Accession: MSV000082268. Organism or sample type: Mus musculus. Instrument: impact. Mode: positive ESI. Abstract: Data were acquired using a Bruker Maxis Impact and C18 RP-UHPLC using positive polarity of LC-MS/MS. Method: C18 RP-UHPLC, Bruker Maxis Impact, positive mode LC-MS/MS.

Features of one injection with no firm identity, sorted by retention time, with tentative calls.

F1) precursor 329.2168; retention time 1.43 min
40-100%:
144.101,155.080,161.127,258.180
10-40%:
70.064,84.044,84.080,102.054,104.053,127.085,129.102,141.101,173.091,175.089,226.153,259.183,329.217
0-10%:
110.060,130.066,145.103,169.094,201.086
By mass alone: 102.054 C4H8NO2+, 84.080 C5H10N+, 70.064 C4H8N+. No confident formula. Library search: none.

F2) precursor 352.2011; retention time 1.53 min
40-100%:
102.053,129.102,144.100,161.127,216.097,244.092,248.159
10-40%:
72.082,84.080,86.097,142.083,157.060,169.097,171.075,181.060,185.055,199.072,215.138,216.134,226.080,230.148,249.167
By mass alone: 86.097 C5H12N+, 84.080 C5H10N+, 72.082 C4H10N+. No confident formula. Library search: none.

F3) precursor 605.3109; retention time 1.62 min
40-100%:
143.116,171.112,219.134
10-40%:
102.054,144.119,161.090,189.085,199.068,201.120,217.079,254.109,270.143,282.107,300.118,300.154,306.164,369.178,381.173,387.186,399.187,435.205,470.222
Likely formula C25H44N6O11 ([M+H]+, ion C25H45N6O11+).
Annotated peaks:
102.054 C4H8NO2+
254.109 C6H16N5O6+
306.164 C12H24N3O6+

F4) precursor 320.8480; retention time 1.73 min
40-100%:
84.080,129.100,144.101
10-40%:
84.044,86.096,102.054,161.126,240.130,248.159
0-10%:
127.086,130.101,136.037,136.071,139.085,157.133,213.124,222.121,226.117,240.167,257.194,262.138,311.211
By mass alone: 86.096 C5H12N+, 84.080 C5H10N+. No confident formula. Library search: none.

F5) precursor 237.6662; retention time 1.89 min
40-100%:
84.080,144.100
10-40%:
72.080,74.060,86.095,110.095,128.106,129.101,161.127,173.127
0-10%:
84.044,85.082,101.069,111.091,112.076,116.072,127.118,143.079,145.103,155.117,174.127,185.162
No confident formula. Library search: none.

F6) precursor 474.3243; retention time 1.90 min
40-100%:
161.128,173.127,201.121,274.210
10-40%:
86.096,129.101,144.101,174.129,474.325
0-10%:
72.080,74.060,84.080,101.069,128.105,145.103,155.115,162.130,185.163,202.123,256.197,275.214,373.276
By mass alone: 86.096 C5H12N+, 74.060 C3H8NO+. No confident formula. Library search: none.

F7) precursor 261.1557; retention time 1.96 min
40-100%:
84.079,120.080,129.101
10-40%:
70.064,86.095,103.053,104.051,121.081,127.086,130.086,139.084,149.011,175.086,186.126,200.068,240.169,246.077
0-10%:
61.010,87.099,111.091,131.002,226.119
By mass alone: 70.064 C4H8N+. No confident formula. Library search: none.

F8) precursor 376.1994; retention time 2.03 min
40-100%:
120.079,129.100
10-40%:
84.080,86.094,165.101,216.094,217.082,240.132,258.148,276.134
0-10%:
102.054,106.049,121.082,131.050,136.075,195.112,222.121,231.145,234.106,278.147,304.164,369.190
By mass alone: 106.049 C3H8NO3+, 102.054 C4H8NO2+, 84.080 C5H10N+. No confident formula. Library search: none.

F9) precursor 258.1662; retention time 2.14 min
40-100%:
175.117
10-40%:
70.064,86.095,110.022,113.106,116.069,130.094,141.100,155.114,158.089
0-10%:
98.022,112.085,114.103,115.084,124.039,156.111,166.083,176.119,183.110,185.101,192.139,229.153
By mass alone: 86.095 C5H12N+. No confident formula. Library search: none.

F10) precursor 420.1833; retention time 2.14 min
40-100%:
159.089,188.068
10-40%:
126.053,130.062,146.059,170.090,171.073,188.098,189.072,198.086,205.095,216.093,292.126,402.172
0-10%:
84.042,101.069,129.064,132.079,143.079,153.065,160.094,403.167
Mass differences fit H2O to 402.172. No confident formula. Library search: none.

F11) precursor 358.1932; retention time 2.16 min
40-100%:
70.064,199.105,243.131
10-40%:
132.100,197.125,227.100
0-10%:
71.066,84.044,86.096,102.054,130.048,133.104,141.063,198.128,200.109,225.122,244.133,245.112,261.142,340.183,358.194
By mass alone: 86.096 C5H12N+, 70.064 C4H8N+. No confident formula. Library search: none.

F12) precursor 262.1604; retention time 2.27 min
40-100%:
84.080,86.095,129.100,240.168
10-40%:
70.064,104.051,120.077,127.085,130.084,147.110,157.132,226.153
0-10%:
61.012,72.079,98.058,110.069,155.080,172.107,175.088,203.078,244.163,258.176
By mass alone: 86.095 C5H12N+, 84.080 C5H10N+, 70.064 C4H8N+. No confident formula. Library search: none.

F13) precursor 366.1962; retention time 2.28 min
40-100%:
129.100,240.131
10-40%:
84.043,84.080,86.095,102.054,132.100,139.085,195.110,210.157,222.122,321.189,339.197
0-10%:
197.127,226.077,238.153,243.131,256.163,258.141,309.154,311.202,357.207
By mass alone: 102.054 C4H8NO2+, 84.080 C5H10N+. No confident formula. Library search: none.

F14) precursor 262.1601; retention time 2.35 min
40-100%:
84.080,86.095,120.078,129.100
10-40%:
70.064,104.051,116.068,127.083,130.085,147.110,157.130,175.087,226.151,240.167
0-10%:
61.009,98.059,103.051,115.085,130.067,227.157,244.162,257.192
By mass alone: 104.051 C7H6N+, 86.095 C5H12N+, 84.080 C5H10N+, 70.064 C4H8N+. No confident formula. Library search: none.

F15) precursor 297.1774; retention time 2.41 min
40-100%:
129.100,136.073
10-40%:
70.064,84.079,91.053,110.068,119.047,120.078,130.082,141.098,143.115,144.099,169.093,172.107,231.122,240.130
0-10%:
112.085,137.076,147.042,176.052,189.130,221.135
By mass alone: 70.064 C4H8N+. No confident formula. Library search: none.

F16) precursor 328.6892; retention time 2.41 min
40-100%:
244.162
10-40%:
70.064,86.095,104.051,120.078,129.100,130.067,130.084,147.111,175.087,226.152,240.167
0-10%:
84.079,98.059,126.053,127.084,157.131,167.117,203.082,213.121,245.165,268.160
By mass alone: 104.051 C7H6N+, 70.064 C4H8N+. No confident formula. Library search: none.

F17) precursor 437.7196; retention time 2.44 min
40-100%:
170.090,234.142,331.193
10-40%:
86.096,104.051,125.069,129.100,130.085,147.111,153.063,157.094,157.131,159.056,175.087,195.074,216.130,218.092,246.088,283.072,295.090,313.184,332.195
By mass alone: 86.096 C5H12N+. No confident formula. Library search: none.

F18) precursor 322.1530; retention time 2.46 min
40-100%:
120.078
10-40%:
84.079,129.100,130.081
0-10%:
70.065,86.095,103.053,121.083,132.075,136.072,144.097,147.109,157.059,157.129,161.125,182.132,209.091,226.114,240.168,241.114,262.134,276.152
By mass alone: 86.095 C5H12N+, 70.065 C4H8N+. No confident formula. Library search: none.

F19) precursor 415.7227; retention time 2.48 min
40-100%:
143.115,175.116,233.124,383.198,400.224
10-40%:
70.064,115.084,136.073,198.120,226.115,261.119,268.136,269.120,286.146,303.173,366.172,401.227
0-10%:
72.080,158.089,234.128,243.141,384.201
By mass alone: 72.080 C4H10N+, 70.064 C4H8N+. No confident formula. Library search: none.

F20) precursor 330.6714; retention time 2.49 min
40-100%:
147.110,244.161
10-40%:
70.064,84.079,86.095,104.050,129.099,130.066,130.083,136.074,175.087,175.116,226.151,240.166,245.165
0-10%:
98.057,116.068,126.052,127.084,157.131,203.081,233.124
By mass alone: 130.066 C9H8N+, 104.050 C7H6N+, 70.064 C4H8N+. No confident formula. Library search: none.

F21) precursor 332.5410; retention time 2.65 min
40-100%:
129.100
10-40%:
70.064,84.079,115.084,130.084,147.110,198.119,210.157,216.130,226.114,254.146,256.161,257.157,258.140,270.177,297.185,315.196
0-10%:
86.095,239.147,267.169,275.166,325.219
By mass alone: 86.095 C5H12N+, 70.064 C4H8N+. No confident formula. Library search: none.

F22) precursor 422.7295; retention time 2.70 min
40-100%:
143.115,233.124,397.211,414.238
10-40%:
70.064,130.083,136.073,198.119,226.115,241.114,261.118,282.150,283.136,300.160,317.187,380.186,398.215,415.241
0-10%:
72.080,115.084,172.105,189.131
By mass alone: 72.080 C4H10N+, 70.064 C4H8N+. No confident formula. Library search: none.
